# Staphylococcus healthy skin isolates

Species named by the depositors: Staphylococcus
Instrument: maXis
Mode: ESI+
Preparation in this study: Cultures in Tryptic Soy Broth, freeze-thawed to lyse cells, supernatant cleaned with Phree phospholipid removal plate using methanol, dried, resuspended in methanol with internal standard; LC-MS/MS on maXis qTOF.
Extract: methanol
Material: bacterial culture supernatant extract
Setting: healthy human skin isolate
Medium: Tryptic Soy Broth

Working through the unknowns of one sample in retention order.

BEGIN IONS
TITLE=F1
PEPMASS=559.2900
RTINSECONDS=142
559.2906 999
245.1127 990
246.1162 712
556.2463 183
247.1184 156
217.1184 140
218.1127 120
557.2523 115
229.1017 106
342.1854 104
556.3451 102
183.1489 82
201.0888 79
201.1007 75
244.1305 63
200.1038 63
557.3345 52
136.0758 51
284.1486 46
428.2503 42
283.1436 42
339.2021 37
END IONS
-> Ion formula probably C24H43N6O7S+.
Candidates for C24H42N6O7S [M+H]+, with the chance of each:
CCC(C)C(NC(=O)C1CCCN1C(=O)C(N)CCSC)C(=O)NC(CCC(N)=O)C(=O)NC(C)C(=O)O, p=12%
CSCCC(N)C(=O)N1CCCC1C(=O)NC(CC(C)C)C(=O)NC(CCC(N)=O)C(=O)NC(C)C(=O)O (in silico), p=5%
something else, p=83%
Fragment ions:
136.0758: C8H10NO+
183.1489: C10H19N2O+
200.1038: C8H14N3O3+
201.1007: C12H13N2O+
218.1127: C8H16N3O4+
246.1162: C11H20NO3S+
559.2906: C24H43N6O7S+ (precursor)

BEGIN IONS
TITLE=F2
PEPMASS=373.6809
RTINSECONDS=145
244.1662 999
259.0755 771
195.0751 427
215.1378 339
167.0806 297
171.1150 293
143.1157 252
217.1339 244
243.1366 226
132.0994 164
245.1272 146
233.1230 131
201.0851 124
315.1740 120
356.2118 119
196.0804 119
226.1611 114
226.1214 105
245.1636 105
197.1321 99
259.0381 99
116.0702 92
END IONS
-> Low-mass fragments fit 116.0702 C5H10NO2+.

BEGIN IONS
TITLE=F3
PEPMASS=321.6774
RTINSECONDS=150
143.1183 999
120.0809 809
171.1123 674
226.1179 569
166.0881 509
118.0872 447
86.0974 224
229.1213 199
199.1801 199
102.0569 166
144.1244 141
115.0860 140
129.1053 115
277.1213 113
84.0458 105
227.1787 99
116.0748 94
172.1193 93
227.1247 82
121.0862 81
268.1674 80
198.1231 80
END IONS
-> Low-mass fragments fit 118.0872 C5H12NO2+, 115.0860 C5H11N2O+, 86.0974 C5H12N+, 84.0458 C4H6NO+. Commonly read as 86.0974 (leucine or isoleucine immonium), though other structures fit.

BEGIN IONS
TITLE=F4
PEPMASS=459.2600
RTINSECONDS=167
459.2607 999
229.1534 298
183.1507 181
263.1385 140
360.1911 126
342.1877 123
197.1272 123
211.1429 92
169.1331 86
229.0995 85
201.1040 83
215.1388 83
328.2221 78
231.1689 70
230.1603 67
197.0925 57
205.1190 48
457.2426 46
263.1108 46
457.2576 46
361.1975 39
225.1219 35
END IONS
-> Ion formula probably C21H39N4O5S+.
Fragment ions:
169.1331: C9H17N2O+
183.1507: C10H19N2O+
197.0925: C9H13N2O3+
197.1272: C10H17N2O2+
205.1190: C8H17N2O4+
211.1429: C11H19N2O2+
215.1388: C10H19N2O3+
225.1219: C11H17N2O3+
229.1534: C11H21N2O3+
231.1689: C11H23N2O3+
263.1385: C14H19N2O3+ (C7H20N2O2S lost)
328.2221: C16H30N3O4+ (C5H9NOS lost)
360.1911: C16H30N3O4S+ (C5H9NO lost)
361.1975: C20H29N2O2S+ (CH10N2O3 lost)
459.2607: C21H39N4O5S+ (precursor)

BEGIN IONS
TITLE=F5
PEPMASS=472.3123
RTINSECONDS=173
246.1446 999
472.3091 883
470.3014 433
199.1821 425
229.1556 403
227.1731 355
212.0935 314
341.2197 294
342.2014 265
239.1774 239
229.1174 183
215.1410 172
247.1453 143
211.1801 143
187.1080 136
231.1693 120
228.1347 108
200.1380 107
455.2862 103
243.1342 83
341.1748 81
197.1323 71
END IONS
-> Ion formula probably C22H42N5O6+.
Fragment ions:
187.1080: C8H15N2O3+
197.1323: C15H17+
199.1821: C11H23N2O+
200.1380: C9H18N3O2+
211.1801: C12H23N2O+
227.1731: C12H23N2O2+
228.1347: C10H18N3O3+
229.1174: C10H17N2O4+
231.1693: C11H23N2O3+
243.1342: C11H19N2O4+
246.1446: C10H20N3O4+
342.2014: C16H28N3O5+ (C6H14N2O lost)
455.2862: C22H39N4O6+ (NH3 lost)
472.3091: C22H42N5O6+ (precursor)

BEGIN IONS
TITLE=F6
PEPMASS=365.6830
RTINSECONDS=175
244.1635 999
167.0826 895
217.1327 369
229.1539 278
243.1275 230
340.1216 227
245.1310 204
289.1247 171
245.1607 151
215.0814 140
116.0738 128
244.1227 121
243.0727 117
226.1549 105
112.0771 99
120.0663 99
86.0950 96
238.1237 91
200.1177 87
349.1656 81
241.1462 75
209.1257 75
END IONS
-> Low-mass fragments fit 112.0771 C6H10NO+, 86.0950 C5H12N+.

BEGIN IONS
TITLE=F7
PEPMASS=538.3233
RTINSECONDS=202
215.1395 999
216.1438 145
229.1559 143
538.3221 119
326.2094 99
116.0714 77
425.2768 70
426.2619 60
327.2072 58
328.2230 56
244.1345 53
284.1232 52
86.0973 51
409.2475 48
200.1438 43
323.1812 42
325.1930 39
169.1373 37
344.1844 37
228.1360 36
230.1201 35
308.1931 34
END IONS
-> Low-mass fragments fit 116.0714 C5H10NO2+, 86.0973 C5H12N+.

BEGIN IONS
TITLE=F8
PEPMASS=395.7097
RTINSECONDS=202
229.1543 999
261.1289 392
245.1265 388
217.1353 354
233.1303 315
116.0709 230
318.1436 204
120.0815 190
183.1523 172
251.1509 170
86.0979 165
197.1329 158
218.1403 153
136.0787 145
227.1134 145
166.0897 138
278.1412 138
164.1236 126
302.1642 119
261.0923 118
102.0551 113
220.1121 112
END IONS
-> Low-mass fragments fit 116.0709 C5H10NO2+, 102.0551 C4H8NO2+, 86.0979 C5H12N+. Commonly read as 86.0979 (leucine or isoleucine immonium), though other structures fit.

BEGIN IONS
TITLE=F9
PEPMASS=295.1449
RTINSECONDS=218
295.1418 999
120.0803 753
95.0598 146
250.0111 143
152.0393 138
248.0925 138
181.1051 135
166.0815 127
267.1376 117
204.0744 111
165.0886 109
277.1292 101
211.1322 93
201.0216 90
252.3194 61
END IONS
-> Ion formula probably C18H19N2O2+. A better scan would help confirm this.

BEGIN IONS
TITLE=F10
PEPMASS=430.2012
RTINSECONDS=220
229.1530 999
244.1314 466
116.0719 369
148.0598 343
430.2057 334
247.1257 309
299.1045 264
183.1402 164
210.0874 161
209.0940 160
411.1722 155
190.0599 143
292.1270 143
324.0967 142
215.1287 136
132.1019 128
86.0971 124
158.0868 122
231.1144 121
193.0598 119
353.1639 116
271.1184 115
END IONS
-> Low-mass fragments fit 116.0719 C5H10NO2+, 86.0971 C5H12N+.

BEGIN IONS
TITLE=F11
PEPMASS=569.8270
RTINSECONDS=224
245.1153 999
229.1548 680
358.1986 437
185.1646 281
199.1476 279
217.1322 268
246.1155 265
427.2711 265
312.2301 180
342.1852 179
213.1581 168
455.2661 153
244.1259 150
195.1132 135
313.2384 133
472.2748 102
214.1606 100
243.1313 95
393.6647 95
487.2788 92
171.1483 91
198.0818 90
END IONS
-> No confident match or formula.

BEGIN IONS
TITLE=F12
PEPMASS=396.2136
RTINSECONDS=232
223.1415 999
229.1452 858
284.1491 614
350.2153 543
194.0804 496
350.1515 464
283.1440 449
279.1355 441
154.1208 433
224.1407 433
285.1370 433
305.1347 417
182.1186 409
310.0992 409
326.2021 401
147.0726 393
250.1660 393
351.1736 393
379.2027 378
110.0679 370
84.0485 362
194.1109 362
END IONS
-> Likely formula C19H29N3O6 ([M+H]+, ion C19H30N3O6+). A better scan would help confirm this.
Fragment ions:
154.1208: C9H16NO+
182.1186: C10H16NO2+
194.0804: C10H12NO3+
194.1109: C6H16N3O4+
250.1660: C11H24NO5+ (C8H6N2O lost)
279.1355: C14H19N2O4+ (C5H11NO2 lost)
283.1440: C17H19N2O2+ (C2H11NO4 lost)
284.1491: C14H22NO5+ (C5H8N2O lost)
305.1347: C17H21O5+ (C2H9N3O lost)
310.0992: C13H16N3O6+ (C6H14 lost)

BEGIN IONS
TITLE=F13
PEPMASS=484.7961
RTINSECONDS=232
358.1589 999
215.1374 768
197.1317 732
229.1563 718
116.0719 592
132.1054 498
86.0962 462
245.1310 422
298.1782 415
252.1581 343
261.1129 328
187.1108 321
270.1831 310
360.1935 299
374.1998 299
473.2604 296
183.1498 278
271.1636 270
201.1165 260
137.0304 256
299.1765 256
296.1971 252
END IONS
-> Low-mass fragments fit 116.0719 C5H10NO2+, 86.0962 C5H12N+. Commonly read as 86.0962 (leucine or isoleucine immonium), though other structures fit.

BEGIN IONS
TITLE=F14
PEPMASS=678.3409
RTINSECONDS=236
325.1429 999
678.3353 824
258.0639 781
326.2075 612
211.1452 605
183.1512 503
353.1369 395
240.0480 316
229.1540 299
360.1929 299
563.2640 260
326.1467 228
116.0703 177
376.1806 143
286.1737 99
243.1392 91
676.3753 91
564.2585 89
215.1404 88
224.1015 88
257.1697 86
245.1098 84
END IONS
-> Low-mass fragments fit 116.0703 C5H10NO2+.

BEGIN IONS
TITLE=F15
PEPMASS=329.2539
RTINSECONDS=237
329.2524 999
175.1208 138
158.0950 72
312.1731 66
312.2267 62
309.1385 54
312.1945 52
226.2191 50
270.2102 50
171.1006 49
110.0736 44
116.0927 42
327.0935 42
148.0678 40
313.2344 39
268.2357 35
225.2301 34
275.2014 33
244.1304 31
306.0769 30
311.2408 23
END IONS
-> Ion formula probably C16H33N4O3+.
Candidates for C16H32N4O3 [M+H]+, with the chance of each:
C10:0 N-Acyl Arginine, CCCCCCCCCC(=O)NC(CCCNC(=N)N)C(=O)O (in silico), p=13%
something else, p=87%
Fragment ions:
158.0950: C11H12N+ (C5H21N3O3 lost)
171.1006: C9H15O3+ (C7H18N4 lost)
225.2301: C14H29N2+ (C2H4N2O3 lost)
268.2357: C15H30N3O+ (CH3NO2 lost)
311.2408: C16H31N4O2+ (H2O lost)
312.2267: C16H30N3O3+ (NH3 lost)
329.2524: C16H33N4O3+ (precursor)

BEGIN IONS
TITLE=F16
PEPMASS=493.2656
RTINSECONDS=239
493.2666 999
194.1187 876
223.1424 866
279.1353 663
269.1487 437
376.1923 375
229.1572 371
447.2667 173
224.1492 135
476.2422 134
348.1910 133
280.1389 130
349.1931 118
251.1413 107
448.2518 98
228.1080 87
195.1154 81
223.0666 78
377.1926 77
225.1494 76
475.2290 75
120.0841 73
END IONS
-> Likely formula C24H36N4O7 ([M+H]+, ion C24H37N4O7+). A better scan would help confirm this.
Fragment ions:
194.1187: C11H16NO2+
195.1154: C15H15+
223.0666: C5H11N4O6+
224.1492: C9H22NO5+
228.1080: C7H18NO7+
229.1572: C16H21O+
269.1487: C13H21N2O4+
279.1353: C14H19N2O4+
348.1910: C18H26N3O4+ (C6H11NO3 lost)
476.2422: C24H34N3O7+ (NH3 lost)
493.2666: C24H37N4O7+ (precursor)

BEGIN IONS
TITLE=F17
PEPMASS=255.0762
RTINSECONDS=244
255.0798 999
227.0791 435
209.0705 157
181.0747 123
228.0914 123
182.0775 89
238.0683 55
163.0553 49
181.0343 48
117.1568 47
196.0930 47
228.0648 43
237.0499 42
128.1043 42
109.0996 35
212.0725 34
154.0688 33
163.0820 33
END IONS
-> Mass differences fit CH2O2 to 209.0705, C2H2O3 to 181.0747. Formula candidates: C14H11N2O3+, score 0.70. If right, neutral C14H10N2O3, [M+H]+. Under C14H11N2O3+: fragments: 228.0648 C13H10NO3+, 227.0791 C13H11N2O2+, 212.0725 C13H10NO2+, 209.0705 C13H9N2O+, 181.0747 C12H9N2+, 163.0553 C13H7+.

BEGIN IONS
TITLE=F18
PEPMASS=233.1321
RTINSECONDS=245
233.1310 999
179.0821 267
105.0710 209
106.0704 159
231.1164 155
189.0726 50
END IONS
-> The ion is C18H17+. A better scan would help confirm this.

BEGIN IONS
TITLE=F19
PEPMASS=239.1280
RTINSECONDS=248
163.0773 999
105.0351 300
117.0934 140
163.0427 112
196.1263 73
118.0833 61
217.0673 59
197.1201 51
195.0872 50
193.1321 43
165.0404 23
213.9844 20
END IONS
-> The ion is C13H19O4+. A better scan would help confirm this. Much of the strong signal is not assigned to this ion.

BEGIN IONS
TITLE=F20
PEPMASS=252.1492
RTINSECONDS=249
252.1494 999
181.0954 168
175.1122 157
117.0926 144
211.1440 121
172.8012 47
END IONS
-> Ion formula probably C16H18N3+. A better scan would help confirm this.

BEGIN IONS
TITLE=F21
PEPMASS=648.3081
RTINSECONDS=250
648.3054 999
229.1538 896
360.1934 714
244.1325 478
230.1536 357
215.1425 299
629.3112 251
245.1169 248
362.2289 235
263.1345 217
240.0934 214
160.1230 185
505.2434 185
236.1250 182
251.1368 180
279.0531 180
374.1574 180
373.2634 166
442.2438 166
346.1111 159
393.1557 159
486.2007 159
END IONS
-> Likely formula C31H43N7O7 ([M+Na]+, ion C31H43N7NaO7+). Another ion of the same compound would help confirm this.

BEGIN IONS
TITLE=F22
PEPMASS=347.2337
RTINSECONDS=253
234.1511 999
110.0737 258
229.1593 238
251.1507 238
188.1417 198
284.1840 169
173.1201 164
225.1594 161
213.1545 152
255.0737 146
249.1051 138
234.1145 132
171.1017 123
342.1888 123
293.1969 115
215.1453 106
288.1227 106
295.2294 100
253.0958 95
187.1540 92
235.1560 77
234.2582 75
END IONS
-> Likely formula C20H30N2O3 ([M+H]+, ion C20H31N2O3+). Likely class: Carboxylic acids and derivatives. A better scan would help confirm this.
Fragment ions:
171.1017: C9H15O3+ (C11H16N2 lost)
188.1417: C13H18N+ (C7H13NO3 lost)
225.1594: C12H21N2O2+ (C8H10O lost)
229.1593: C16H21O+ (C4H10N2O2 lost)
234.1145: C13H16NO3+ (C7H15N lost)
234.1511: C14H20NO2+ (C6H11NO lost)
